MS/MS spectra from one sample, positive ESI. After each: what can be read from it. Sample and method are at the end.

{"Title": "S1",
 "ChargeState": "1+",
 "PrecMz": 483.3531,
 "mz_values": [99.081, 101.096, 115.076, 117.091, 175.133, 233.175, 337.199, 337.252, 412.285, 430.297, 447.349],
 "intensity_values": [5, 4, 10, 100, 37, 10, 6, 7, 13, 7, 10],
 "label": ["C6H11O+", "", "C6H11O2+", "C6H13O2+", "C9H19O3+", "C12H25O4+", "", "", "", "", ""]}
Interpretation: Tentatively PPG (8), CC(O)COC(C)COC(C)COC(C)COC(C)COC(C)COC(C)COC(C)CO (C24H50O9, [M+H]+). Confidence 0.61. RT = 3.9 min.
Chance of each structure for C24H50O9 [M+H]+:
PPG (8), CC(O)COC(C)COC(C)COC(C)COC(C)COC(C)COC(C)COC(C)CO (0.61)
CC(O)COC(C)COC(C)COC(C)COCC(C)OCC(C)OCC(C)OCC(C)O (0.06)
OCCCOCCCOCCCOCCCOCCCOCCCOCCCOCCCO (0.06)
something else (0.27)

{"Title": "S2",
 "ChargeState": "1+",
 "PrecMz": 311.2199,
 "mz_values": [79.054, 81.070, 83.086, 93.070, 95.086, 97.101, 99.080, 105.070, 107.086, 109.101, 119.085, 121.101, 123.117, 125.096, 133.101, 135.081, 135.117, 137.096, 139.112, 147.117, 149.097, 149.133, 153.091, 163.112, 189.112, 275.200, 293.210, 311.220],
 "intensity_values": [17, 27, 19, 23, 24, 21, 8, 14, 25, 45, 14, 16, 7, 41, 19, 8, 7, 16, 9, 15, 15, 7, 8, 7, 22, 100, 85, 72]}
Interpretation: Losses from the precursor: H2O to 293.210. Low-mass fragments fit 147.117 C11H15+, 135.117 C10H15+, 133.101 C10H13+, 123.117 C9H15+, 121.101 C9H13+, 119.085 C9H11+, 109.101 C8H13+, 107.086 C8H11+, 105.070 C8H9+, 97.101 C7H13+, 95.086 C7H11+, 93.070 C7H9+, 83.086 C6H11+, 81.070 C6H9+, 79.054 C6H7+. RT = 4.0 min

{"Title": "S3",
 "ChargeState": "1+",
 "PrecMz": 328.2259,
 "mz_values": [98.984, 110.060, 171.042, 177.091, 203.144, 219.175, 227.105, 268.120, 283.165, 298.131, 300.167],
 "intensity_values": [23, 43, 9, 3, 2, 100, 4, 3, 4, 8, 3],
 "label": ["", "C6H8NO+", "", "", "", "C15H23O+", "", "", "", "", ""]}
Interpretation: Ion formula probably C21H30NO2+. A better scan would help confirm this. Confidence 0.55. RT = 4.2 min

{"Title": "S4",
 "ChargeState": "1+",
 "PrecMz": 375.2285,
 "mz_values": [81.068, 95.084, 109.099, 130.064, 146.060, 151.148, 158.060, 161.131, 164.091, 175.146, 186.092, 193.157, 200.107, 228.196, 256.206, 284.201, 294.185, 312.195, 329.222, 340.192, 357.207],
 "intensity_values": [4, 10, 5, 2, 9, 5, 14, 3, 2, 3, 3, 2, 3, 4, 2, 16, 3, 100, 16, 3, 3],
 "label": ["", "", "", "", "C9H8NO+", "C11H19+", "C10H8NO+", "", "", "", "", "", "", "", "", "C19H26NO+ loss of C2H5NO3", "", "C20H26NO2+ loss of CH5NO2", "C20H29N2O2+ loss of CH2O2", "", ""]}
Interpretation: Ion C21H31N2O4+, likely [M+H]+ of C21H30N2O4; structure open. Confidence 0.79. RT = 3.9 min

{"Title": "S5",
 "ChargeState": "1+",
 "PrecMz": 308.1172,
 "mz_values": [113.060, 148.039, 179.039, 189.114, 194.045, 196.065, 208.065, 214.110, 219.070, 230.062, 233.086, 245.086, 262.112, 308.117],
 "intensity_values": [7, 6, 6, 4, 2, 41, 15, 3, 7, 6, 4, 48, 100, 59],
 "label": ["C6H9O2+", "C8H6NO2+", "C7H7N4S+", "", "", "C7H10N5S+", "C8H10N5S+", "", "C10H11N4S+ loss of C3H7NO2", "", "C11H13N4S+ loss of C2H5NO2", "C12H13N4S+ loss of CH5NO2", "C12H16N5S+ loss of CH2O2", "precursor"]}
Interpretation: Ion C13H18N5O2S+, likely [M+H]+ of C13H17N5O2S; structure open. Confidence 0.80. RT = 3.9 min

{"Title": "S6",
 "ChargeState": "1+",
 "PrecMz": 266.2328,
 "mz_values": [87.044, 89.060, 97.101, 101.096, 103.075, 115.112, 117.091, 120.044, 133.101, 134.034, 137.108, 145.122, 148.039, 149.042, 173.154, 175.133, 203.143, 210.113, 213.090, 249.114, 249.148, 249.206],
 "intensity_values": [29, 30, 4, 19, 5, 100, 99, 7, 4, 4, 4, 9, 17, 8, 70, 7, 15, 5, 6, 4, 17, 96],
 "label": ["C4H7O2+", "C4H9O2+", "C7H13+", "C6H13O+", "C5H11O2+", "C7H15O+", "C6H13O2+", "", "C10H13+", "", "", "C8H17O2+", "", "", "C10H21O2+ loss of C3H11NO2", "", "", "", "", "", "", "C13H29O4+ loss of NH3"]}
Interpretation: Tentatively Tri(propylene glycol) butyl ether, CCCCOCC(C)OCC(C)OCC(C)O (C13H28O4, [M+NH4]+). Class: Organooxygen compounds. Confidence 0.68. RT = 3.9 min.
Chance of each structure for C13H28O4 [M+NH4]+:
Tri(propylene glycol) butyl ether, CCCCOCC(C)OCC(C)OCC(C)O (0.68)
3-[3-(3-butoxypropoxy)propoxy]propan-1-ol, CCCCOCCCOCCCOCCCO (0.08)
something else (0.24)

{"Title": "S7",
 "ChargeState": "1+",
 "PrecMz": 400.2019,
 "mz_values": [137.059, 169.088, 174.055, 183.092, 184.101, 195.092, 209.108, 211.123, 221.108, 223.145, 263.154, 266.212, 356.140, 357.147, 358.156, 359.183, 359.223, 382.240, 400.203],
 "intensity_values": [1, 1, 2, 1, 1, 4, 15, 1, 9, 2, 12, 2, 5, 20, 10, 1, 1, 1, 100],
 "label": ["", "", "C10H8NO2+", "", "", "C13H11N2+", "C14H13N2+", "", "C15H13N2+", "C12H19N2O2+", "C18H19N2+", "", "C22H18N3O2+ loss of C3H8", "C22H19N3O2+•", "C22H20N3O2+ loss of C3H6", "", "", "", "precursor"]}
Interpretation: Ion formula probably C25H26N3O2+. Confidence 0.87. RT = 4.2 min

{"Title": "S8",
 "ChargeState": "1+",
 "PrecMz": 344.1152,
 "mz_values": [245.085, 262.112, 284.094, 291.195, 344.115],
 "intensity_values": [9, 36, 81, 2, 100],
 "label": ["C12H13N4S+ loss of C2H6NNaO2", "C12H16N5S+ loss of C2H3NaO2", "C12H15N5NaS+ loss of C2H4O2", "", "precursor"]}
Interpretation: Ion C14H19N5NaO2S+, likely [M+Na]+ of C14H19N5O2S; structure open. Another ion of the same compound would help confirm this. Confidence 0.83. RT = 4.0 min

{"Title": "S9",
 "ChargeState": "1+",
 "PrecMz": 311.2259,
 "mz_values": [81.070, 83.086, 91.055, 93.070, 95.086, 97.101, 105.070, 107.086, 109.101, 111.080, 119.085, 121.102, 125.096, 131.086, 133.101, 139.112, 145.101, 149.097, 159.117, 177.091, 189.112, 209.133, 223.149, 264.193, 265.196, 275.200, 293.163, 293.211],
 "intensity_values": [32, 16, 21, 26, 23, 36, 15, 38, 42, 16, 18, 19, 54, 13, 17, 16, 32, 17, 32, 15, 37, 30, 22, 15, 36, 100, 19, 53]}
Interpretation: Low-mass fragments fit 133.101 C10H13+, 121.102 C9H13+, 119.085 C9H11+, 109.101 C8H13+, 107.086 C8H11+, 105.070 C8H9+, 97.101 C7H13+, 95.086 C7H11+, 93.070 C7H9+, 91.055 C7H7+, 83.086 C6H11+, 81.070 C6H9+. Commonly read as 91.055 (benzyl or tropylium), though other structures fit. RT = 4.1 min

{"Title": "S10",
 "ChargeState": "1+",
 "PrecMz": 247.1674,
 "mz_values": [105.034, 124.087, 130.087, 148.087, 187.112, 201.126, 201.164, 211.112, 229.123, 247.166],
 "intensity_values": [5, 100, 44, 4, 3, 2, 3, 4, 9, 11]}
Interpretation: Ion formula C14H24NaO2+; adduct and structure open. Another ion of the same compound would help confirm this. RT = 4.3 min

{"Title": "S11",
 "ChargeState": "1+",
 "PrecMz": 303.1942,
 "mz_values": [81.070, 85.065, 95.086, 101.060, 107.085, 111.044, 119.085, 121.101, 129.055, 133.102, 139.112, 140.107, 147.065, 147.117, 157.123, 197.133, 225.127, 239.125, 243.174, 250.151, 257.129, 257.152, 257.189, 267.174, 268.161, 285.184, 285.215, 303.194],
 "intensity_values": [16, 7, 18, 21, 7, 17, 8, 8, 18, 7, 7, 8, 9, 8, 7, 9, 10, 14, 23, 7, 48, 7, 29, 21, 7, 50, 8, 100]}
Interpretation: Losses from the precursor: H2O to 285.184, 2 H2O to 267.174, CH2O2 to 257.189, C2H4O2 to 243.174. Low-mass fragments fit 157.123 C9H17O2+, 147.117 C11H15+, 133.102 C10H13+, 129.055 C6H9O3+, 121.101 C9H13+, 119.085 C9H11+, 107.085 C8H11+, 95.086 C7H11+, 85.065 C5H9O+, 81.070 C6H9+. RT = 4.0 min

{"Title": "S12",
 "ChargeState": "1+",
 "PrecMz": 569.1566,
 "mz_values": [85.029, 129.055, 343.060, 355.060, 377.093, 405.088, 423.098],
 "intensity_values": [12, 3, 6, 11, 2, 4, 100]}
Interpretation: Candidate ion formulas, none certain: C31H25N2O9+ (score 0.16, explains 100%). Losses from the precursor: C6H10O4 to 423.098. Low-mass fragments fit 85.029 C4H5O2+. RT = 3.9 min

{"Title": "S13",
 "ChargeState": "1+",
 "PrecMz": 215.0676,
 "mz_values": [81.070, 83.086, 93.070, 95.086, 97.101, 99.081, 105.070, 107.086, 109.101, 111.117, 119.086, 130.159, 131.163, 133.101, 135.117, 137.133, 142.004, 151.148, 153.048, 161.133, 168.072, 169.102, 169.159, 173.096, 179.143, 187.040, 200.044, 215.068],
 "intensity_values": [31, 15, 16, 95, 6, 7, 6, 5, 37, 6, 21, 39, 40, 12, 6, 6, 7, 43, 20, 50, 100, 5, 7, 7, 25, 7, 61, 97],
 "label": ["C6H9+", "C6H11+", "C7H9+", "C7H11+", "C7H13+", "", "C8H9+", "C8H11+", "C8H13+", "C8H15+", "C9H11+ loss of H4N2S2", "", "", "", "", "", "", "", "C7H9N2S+ loss of C2H6S", "", "C8H12N2S+•", "", "", "", "", "", "C8H12N2S2+•", "precursor"]}
Interpretation: Ion formula probably C9H15N2S2+. Confidence 0.68. RT = 4.2 min.
Chance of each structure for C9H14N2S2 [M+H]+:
2-methyl-4,6-bis(methylsulfanyl)benzene-1,3-diamine, CSc1cc(SC)c(N)c(C)c1N (0.22)
something else (0.78)

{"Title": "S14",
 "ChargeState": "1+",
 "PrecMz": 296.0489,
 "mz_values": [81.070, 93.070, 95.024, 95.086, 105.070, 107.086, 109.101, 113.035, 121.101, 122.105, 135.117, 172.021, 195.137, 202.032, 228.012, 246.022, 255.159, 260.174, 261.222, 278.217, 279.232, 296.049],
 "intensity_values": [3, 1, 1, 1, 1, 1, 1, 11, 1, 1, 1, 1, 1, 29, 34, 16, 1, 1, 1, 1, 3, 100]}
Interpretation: Low-mass fragments fit 113.035 C4H5N2O2+, 81.070 C6H9+. RT = 4.2 min

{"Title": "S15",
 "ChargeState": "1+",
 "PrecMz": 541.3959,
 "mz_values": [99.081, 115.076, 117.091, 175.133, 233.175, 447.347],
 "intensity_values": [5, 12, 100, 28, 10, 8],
 "label": ["C6H11O+", "C6H11O2+", "C6H13O2+", "C9H19O3+", "C12H25O4+", ""]}
Interpretation: Tentatively PPG (9), CC(O)COC(C)COC(C)COC(C)COC(C)COC(C)COC(C)COC(C)COC(C)CO (C27H56O10, [M+H]+). Confidence 0.67. RT = 4.2 min.
Chance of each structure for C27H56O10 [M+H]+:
PPG (9), CC(O)COC(C)COC(C)COC(C)COC(C)COC(C)COC(C)COC(C)COC(C)CO (0.67)
something else (0.33)

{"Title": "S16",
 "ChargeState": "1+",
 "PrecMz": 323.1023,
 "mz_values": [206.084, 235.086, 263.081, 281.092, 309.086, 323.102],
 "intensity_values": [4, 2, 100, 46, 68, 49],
 "label": ["", "", "C16H11N2O2+ loss of C2H4O2", "C16H13N2O3+ loss of C2H2O", "C17H13N2O4+ loss of CH2", "precursor"]}
Interpretation: Tentatively COC(=O)c1cc2c([nH]c3ccccc32)c(-c2ccc(CO)o2)n1 (C18H14N2O4, [M+H]+). Confidence 0.64. RT = 4.1 min.
Chance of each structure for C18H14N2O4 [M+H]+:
COC(=O)c1cc2c([nH]c3ccccc32)c(-c2ccc(CO)o2)n1 (0.64)
something else (0.36)

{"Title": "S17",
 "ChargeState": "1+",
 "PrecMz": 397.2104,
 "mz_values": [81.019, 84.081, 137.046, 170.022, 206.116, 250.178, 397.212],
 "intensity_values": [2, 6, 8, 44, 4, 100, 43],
 "label": ["", "C5H10N+", "", "C8H5NNaO2+", "C10H17NNaO2+", "C13H25NNaO2+", "precursor"]}
Interpretation: Ion formula probably C21H30N2NaO4+. Confidence 0.74. RT = 3.9 min

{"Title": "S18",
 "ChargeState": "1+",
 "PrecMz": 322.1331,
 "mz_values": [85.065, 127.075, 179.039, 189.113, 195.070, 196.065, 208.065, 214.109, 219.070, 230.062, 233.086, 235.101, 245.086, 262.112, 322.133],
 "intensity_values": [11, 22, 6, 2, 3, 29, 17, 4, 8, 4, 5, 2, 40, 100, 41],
 "label": ["C5H9O+", "C7H11O2+", "C7H7N4S+", "", "", "C7H10N5S+", "C8H10N5S+", "C11H12N5+", "C10H11N4S+", "", "C11H13N4S+ loss of C3H7NO2", "", "C12H13N4S+ loss of C2H7NO2", "C12H16N5S+ loss of C2H4O2", "precursor"]}
Interpretation: Ion C14H20N5O2S+, likely [M+H]+ of C14H19N5O2S; structure open. Confidence 0.89. RT = 4.0 min

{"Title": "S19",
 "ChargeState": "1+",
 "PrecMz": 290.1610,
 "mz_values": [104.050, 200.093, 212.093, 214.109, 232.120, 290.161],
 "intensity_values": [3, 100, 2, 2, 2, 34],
 "label": ["", "C10H10N5+ loss of C4H10O2", "", "", "", "precursor"]}
Interpretation: Ion formula probably C14H20N5O2+. Confidence 0.53. RT = 3.9 min

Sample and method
Source: Amycolatopsis
Mass spectrometer: Q-Exactive
Study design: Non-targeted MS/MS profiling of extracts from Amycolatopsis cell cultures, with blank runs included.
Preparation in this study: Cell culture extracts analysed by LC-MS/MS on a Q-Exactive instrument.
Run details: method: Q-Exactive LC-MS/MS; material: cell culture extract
Title: Amycolatopsis Extracts
